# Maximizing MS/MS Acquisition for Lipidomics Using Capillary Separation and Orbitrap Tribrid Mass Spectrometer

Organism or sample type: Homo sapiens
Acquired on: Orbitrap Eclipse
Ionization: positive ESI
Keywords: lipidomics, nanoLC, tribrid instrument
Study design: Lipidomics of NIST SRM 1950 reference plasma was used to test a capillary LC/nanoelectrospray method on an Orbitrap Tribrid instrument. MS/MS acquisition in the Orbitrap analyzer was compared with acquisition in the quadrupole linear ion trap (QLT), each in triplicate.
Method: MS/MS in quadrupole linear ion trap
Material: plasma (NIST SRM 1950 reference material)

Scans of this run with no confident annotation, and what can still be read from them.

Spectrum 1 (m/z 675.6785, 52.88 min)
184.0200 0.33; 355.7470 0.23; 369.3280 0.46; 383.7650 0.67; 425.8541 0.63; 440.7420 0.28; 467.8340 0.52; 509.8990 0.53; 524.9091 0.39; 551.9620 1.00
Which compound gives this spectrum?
Likely inorganic or metal-containing ion.

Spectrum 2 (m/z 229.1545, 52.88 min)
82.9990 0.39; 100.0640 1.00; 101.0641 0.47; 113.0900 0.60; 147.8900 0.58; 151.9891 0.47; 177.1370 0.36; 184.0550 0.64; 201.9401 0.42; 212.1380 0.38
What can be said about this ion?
Tentative composition C11H21N2O3+. A better scan would help confirm this. Some main peaks are unassigned, so the spectrum may be mixed.

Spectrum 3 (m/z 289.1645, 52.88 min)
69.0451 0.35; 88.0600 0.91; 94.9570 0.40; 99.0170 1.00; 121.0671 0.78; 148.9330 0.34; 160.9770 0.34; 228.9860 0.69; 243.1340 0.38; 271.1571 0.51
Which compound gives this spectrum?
No confident formula. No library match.

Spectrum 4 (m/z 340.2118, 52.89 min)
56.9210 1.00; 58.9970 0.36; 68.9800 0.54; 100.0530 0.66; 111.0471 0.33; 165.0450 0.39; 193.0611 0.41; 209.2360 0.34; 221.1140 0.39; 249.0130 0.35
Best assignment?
Tentative composition C18H30NO5+. A better scan would help confirm this. Some main peaks are unassigned, so the spectrum may be mixed.

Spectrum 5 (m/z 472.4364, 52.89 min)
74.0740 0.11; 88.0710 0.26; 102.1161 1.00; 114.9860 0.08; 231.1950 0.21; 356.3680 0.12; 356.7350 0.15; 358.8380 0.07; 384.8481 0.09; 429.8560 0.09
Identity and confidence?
Tentative composition C28H58NO4+. Some main peaks are unassigned, so the spectrum may be mixed.

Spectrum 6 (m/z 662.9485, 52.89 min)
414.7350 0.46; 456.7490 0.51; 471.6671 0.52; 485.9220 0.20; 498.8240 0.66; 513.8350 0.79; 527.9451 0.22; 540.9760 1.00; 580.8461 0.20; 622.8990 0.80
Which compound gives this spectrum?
Likely inorganic or metal-containing ion.

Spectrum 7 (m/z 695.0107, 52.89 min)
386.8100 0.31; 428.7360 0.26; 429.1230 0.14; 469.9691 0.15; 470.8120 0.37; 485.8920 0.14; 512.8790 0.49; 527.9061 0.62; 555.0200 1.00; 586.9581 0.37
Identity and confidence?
Likely inorganic or metal-containing ion.

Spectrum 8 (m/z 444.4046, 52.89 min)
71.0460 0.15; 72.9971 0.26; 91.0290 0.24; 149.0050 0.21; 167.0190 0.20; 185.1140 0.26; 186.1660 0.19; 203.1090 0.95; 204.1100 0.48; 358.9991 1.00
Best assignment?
Ion formula C26H54NO4+; adduct and structure open. A better scan would help confirm this. Some main peaks are unassigned, so the spectrum may be mixed.

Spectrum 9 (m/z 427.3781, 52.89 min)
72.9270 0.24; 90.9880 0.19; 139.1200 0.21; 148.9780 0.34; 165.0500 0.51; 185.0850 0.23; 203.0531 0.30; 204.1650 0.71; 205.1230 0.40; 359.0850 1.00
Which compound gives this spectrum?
Ion formula C26H51O4+; adduct and structure open. A better scan would help confirm this. Some main peaks are unassigned, so the spectrum may be mixed.

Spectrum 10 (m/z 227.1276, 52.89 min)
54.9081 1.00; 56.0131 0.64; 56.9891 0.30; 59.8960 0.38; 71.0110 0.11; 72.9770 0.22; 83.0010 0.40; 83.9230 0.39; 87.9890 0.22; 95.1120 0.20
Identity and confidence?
Ion formula C12H19O4+; adduct and structure open. A better scan would help confirm this. Some main peaks are unassigned, so the spectrum may be mixed.

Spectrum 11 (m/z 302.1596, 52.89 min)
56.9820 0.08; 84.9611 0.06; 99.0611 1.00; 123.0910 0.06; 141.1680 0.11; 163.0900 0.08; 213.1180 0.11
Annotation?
Tentative composition C14H24NO6+. A better scan would help confirm this. Some main peaks are unassigned, so the spectrum may be mixed.

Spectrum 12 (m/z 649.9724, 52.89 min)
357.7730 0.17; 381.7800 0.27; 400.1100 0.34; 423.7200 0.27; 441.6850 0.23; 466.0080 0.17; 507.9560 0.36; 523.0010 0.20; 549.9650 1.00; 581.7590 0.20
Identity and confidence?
Likely inorganic or metal-containing ion.

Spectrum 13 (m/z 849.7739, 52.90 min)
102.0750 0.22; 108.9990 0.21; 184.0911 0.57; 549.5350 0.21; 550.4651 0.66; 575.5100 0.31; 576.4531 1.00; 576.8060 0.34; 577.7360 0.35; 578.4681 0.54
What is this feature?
Tentative composition C53H102NO6+. The selected precursor is its M+1 isotope peak.

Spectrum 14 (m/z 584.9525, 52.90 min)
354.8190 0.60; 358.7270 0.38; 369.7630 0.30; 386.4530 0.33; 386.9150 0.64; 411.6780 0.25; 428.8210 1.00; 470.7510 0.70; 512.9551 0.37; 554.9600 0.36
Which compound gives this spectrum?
Likely inorganic or metal-containing ion.

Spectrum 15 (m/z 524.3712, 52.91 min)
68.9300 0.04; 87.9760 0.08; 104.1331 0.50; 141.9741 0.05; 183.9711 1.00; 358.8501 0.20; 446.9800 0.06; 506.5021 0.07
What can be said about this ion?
Tentative composition C26H55NO7P+. Some main peaks are unassigned, so the spectrum may be mixed.

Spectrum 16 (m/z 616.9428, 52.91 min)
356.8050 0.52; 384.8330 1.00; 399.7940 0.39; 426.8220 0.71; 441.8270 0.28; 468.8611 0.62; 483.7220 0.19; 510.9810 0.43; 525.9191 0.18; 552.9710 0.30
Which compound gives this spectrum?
Likely inorganic or metal-containing ion.

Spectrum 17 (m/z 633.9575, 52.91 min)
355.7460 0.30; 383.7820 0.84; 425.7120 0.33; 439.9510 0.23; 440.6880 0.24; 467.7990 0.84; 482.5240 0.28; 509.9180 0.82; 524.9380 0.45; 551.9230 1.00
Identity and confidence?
Likely inorganic or metal-containing ion.

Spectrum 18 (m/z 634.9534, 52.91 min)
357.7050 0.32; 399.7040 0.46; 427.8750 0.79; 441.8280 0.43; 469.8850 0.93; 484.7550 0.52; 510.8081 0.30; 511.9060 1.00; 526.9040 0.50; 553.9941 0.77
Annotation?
Likely inorganic or metal-containing ion.

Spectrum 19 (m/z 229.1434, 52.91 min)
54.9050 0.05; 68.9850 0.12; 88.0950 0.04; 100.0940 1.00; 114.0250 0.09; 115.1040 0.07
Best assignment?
Tentative composition C12H21O4+. Another ion of the same compound would help confirm this. Some main peaks are unassigned, so the spectrum may be mixed.

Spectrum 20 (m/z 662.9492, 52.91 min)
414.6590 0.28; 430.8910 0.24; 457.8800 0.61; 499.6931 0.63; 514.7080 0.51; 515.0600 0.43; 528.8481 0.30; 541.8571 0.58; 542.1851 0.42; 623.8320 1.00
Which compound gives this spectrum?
Likely inorganic or metal-containing ion.

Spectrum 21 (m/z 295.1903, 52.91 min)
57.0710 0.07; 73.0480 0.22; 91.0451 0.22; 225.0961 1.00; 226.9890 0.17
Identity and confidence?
Likely siloxane background ion. A better scan would help confirm this.

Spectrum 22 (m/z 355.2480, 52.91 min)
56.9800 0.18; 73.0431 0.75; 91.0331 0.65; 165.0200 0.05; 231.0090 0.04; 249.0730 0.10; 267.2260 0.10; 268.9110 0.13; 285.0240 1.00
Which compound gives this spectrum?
Likely siloxane background ion. A better scan would help confirm this.

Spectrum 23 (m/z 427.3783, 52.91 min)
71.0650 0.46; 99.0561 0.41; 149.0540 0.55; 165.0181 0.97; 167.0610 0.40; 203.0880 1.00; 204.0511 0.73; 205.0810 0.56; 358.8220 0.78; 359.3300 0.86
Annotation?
Tentative composition C26H51O4+. Some main peaks are unassigned, so the spectrum may be mixed.

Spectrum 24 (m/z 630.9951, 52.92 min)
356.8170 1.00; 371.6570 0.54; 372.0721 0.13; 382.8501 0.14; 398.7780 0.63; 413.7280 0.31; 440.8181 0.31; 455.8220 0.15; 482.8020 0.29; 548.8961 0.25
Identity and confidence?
Likely inorganic or metal-containing ion.

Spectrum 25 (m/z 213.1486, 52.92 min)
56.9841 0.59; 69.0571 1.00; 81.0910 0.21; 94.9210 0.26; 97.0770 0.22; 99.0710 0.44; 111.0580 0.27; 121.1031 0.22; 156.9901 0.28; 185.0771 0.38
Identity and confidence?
No confident formula. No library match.

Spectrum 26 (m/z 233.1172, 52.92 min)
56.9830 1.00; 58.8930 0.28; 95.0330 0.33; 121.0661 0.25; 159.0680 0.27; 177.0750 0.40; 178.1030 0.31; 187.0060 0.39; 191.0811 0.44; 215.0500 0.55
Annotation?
No confident formula. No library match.

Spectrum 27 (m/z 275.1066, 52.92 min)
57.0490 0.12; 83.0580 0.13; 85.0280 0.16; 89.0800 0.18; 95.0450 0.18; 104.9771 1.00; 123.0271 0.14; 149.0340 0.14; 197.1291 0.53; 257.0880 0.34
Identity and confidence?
No confident formula. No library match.

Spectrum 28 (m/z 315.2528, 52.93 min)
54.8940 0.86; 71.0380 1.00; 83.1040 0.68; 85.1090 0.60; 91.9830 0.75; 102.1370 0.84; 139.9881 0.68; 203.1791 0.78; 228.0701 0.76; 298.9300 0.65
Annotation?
Tentative composition C18H35O4+. Some main peaks are unassigned, so the spectrum may be mixed.

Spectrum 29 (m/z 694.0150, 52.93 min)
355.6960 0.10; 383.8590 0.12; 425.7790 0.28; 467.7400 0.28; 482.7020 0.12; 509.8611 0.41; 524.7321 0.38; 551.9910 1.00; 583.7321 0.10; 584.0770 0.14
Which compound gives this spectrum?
Likely inorganic or metal-containing ion.

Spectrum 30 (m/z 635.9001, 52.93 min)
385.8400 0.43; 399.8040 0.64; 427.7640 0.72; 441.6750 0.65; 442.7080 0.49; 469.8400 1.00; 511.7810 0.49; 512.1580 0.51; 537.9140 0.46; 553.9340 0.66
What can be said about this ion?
Likely inorganic or metal-containing ion.

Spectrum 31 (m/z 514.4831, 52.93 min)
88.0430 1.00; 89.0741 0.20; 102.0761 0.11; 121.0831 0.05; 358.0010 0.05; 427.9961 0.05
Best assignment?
Tentative composition C31H64NO4+. A better scan would help confirm this. Some main peaks are unassigned, so the spectrum may be mixed.

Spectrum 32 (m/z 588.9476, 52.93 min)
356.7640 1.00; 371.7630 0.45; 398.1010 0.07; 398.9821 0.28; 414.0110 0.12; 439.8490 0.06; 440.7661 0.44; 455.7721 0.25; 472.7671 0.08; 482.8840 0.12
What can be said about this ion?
Likely inorganic or metal-containing ion.

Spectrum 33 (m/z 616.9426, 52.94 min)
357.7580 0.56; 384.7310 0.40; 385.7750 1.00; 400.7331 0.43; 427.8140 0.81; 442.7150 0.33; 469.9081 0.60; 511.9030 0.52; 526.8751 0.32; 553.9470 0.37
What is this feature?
Likely inorganic or metal-containing ion.

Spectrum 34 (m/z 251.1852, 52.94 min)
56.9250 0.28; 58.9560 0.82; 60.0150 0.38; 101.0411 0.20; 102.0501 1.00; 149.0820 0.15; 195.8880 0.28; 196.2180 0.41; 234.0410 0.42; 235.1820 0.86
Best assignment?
No confident formula. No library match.
